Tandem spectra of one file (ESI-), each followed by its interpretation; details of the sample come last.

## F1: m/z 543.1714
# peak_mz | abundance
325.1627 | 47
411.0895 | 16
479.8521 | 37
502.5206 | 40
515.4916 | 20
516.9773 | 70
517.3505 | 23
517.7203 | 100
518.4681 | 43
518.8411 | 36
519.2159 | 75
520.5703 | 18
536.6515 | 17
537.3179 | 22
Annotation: Ion formula probably C24H31O14-. This scan alone may not settle the call. Much of the strong signal is not assigned to this ion. RT = 3104 s Energy setting: 35.

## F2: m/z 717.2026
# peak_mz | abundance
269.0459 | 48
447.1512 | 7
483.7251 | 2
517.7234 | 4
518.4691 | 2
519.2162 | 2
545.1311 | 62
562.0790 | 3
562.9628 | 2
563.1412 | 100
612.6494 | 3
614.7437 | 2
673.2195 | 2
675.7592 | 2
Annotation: Tentative formulas, best first: C34H37O17-, score 0.85. The first would be C34H38O17 as [M-H]-. If C34H37O17-: main product ions: 563.1412 C26H27O14-, 545.1311 C26H25O13-, 447.1512 C19H27O12-, 269.0459 C15H9O5-. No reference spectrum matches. RT = 3111 s Energy setting: 35.

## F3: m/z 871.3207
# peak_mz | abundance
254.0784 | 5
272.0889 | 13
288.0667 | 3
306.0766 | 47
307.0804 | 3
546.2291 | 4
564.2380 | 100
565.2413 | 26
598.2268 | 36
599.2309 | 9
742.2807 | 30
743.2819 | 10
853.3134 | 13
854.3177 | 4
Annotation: Losses from the precursor: H2O to 853.3134, C5H7NO3 to 742.2807. Formula: undetermined. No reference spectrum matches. RT = 3143 s Energy setting: 35.

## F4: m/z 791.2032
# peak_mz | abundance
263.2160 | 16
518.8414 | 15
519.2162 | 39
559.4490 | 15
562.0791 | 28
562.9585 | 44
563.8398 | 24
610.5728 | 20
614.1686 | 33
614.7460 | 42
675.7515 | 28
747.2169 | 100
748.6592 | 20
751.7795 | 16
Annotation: Ion formula probably C36H39O20-. RT = 3150 s Energy setting: 35.

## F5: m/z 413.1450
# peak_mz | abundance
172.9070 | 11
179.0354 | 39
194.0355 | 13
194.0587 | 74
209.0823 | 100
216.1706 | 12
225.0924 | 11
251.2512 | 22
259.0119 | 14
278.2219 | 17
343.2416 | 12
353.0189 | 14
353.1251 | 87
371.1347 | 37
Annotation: Ion formula probably C19H25O10-. RT = 3154 s Energy setting: 35.
Peak assignments: 179.0354: C9H7O4-; 194.0587: C10H10O4-•; 209.0823: C11H13O4-; 225.0924: C15H13O2-; 353.1251: C17H21O8-; 371.1347: C17H23O9-

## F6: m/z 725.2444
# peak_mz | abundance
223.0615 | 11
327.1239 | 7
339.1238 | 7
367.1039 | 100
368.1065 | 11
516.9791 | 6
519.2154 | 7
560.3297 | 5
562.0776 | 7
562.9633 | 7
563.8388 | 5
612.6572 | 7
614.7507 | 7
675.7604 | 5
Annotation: Tentative formulas, best first: C37H41O15-, score 0.65. The first would be C37H42O15 as [M-H]-. If C37H41O15-: assigned ions: 367.1039 C17H19O9-, 339.1238 C20H19O5-, 327.1239 C19H19O5-, 223.0615 C11H11O5-. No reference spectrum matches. RT = 3165 s Energy setting: 35.

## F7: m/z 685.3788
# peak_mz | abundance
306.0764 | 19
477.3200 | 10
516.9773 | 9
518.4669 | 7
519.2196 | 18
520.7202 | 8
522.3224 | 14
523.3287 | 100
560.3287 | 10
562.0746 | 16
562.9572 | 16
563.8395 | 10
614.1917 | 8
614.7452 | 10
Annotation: Ion formula probably C35H57O13-. RT = 3168 s Energy setting: 35.
Peak assignments: 523.3287: C29H47O8-

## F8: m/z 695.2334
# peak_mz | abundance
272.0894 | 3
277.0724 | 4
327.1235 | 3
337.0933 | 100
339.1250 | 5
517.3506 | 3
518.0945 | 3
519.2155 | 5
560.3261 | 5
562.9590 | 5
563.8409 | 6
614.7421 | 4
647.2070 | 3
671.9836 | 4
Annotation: Ion formula probably C36H39O14-. RT = 3190 s Energy setting: 35.
Structure candidates for C36H40O14 [M-H]-, most likely first: Pinoresinol-4'-o-[6'-o-(e)-feruloyl]-beta-glucopyranoside, COc1cc(C=CC(=O)OCC2OC(Oc3ccc(C4OCC5C(c6ccc(O)c(OC)c6)OCC45)cc3OC)C(O)C(O)C2O)ccc1O (0.15); not listed (0.85)
Peak assignments: 337.0933: C16H17O8-; 339.1250: C20H19O5-; 519.2155: C34H31O5-

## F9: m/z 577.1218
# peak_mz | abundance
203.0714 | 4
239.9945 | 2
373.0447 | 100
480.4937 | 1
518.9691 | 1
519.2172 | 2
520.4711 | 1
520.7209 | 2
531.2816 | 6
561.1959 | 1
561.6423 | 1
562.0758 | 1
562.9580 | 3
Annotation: Tentative formulas, best first: C23H29O15S-, score 0.10. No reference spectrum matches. RT = 3276 s Energy setting: 35.

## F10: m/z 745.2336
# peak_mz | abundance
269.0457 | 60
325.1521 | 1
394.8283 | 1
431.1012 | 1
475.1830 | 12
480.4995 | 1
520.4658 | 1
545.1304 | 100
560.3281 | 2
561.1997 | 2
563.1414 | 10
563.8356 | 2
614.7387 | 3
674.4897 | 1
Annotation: Tentative formulas, best first: C36H41O17-, score 0.82. The first would be C36H42O17 as [M-H]-. If C36H41O17-: main product ions: 563.1414 C26H27O14-, 545.1304 C26H25O13-, 475.1830 C21H31O12-, 269.0457 C15H9O5-. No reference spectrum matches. RT = 3316 s Energy setting: 35.

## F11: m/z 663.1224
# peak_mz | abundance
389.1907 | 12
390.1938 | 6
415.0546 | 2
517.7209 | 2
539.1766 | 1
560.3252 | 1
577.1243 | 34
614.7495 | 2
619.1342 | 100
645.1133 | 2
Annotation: Losses from the precursor: CO2 to 619.1342, C3H2O3 to 577.1243. Formula: undetermined. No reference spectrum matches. RT = 3357 s Energy setting: 35.

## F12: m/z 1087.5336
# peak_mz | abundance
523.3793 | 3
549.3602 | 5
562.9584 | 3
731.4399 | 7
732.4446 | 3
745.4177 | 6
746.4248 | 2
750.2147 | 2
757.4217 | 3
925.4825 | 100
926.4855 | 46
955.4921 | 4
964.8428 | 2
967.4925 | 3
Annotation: [M-H]- of C53H84O23; a weak lead is CC1(C)CCC2(C(=O)OC3OC(CO)C(O)C(O)C3O)CCC3(C)C(=CCC4C5(C)CCC(OC6OC(C(=O)O)C(O)C(OC7OCC(O)C(O)C7O)C6OC6OC(CO)C(O)C(O)C6O)C(C)(C)C5CCC43C)C2C1 or something close to it. Likely class: Prenol lipids. RT = 3378 s Energy setting: 35.
Structure candidates for C53H84O23 [M-H]-, most likely first: CC1(C)CCC2(C(=O)OC3OC(CO)C(O)C(O)C3O)CCC3(C)C(=CCC4C5(C)CCC(OC6OC(C(=O)O)C(O)C(OC7OC(CO)C(O)C(O)C7O)C6OC6OC(CO)C(O)C6O)C(C)(C)C5CCC43C)C2C1 (0.19); Kalopanax-Saponin F, CC1(C)CCC2(C(=O)OC3OC(CO)C(O)C(O)C3O)CCC3(C)C(=CCC4C5(C)CCC(OC6OC(C(=O)O)C(O)C(OC7OC(CO)C(O)C(O)C7O)C6OC6OCC(O)C(O)C6O)C(C)(C)C5CCC43C)C2C1 (0.15); CC1(C)CCC2(C(=O)OC3OC(CO)C(O)C(O)C3O)CCC3(C)C(=CCC4C5(C)CCC(OC6OC(C(=O)O)C(O)C(OC7OCC(O)C(O)C7O)C6OC6OC(CO)C(O)C(O)C6O)C(C)(C)C5CCC43C)C2C1 (0.07); not listed (0.59)
Peak assignments: 731.4399: C41H63O11-; 745.4177: C41H61O12-; 925.4825: C47H73O18-

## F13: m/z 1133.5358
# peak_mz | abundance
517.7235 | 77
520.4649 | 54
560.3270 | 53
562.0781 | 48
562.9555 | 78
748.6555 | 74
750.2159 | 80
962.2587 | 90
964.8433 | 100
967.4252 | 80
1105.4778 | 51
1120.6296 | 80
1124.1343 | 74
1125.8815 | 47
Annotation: Ion formula probably C54H85O25-. Much of the strong signal is not assigned to this ion. RT = 3382 s Energy setting: 35.

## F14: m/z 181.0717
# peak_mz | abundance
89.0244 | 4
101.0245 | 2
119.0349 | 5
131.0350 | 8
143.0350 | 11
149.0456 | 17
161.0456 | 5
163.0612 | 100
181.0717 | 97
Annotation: Likely Mannitol, OCC(O)C(O)C(O)C(O)CO or a close isomer (C6H14O6, [M-H]-). Likely class: Organooxygen compounds. RT = 3404 s Energy setting: 35.
Structure candidates for C6H14O6 [M-H]-, most likely first: Mannitol, OCC(O)C(O)C(O)C(O)CO (0.89); not listed (0.11)
Peak assignments: 119.0349: C4H7O4-; 131.0350: C5H7O4-; 149.0456: C5H9O5-; 163.0612: C6H11O5-; 181.0717: precursor

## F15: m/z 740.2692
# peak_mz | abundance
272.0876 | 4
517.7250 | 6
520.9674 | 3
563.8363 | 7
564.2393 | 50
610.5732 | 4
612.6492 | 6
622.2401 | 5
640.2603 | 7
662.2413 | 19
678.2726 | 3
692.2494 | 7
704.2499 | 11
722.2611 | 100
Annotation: Losses from the precursor: H2O to 722.2611, 2 H2O to 704.2499, C6H8O6 to 564.2393. Formula: undetermined. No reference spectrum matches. RT = 3428 s Energy setting: 35.

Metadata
Listed for the study as a whole: Petroselinum crispum, blank sample
Acquired on: LTQ-FT (Thermo Fisher Scientific)
Run details: treatment: cultivation shelf grown; tissue: root; organism: Petroselinum crispum
Project: LC-MS analysis of parsley
